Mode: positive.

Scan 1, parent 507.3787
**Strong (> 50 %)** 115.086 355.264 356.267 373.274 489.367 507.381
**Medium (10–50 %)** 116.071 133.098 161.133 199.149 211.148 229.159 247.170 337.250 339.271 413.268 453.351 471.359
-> Ion C29H51N2O5+, likely [M+H]+ of C29H50N2O5; structure open. Estimated probability 0.87. RT 4.7 min.
Assigned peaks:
- 115.086: C5H11N2O+
- 116.071: C5H10NO2+
- 133.098: C5H13N2O2+
- 161.133: C12H17+
- 199.149: C15H19+
- 211.148: C16H19+
- 229.159: C16H21O+
- 247.170: C16H23O2+
- 337.250: C19H33N2O3+
- 373.274: C24H37O3+
- 471.359: C29H47N2O3+
- 489.367: C29H49N2O4+
- 507.381: C29H51N2O5+ precursor

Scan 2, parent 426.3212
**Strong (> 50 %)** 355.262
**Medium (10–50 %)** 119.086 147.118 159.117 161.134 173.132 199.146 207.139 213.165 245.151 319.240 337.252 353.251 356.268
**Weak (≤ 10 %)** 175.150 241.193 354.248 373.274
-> Ion C24H44NO5+, likely [M+NH4]+ of C24H40O5; structure open. This scan alone may not settle the call. Estimated probability 0.85. RT 4.9 min.
Assigned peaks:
- 119.086: C9H11+
- 159.117: C12H15+
- 173.132: C13H17+
- 337.252: C24H33O+
- 355.262: C24H35O2+
- 373.274: C24H37O3+

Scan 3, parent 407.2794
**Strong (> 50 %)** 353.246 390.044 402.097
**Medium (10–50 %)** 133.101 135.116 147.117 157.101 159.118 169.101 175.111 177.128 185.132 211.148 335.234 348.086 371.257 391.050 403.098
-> Ion C24H39O5+, likely [M+H]+ of C24H38O5; structure open. RT 5.1 min.

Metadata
Source: Mus musculus
Acquired on: impact
Health: healthy
Material: caecum tissue
Method: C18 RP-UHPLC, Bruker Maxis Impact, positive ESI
Extract: methanol-water (1:1)
Dataset: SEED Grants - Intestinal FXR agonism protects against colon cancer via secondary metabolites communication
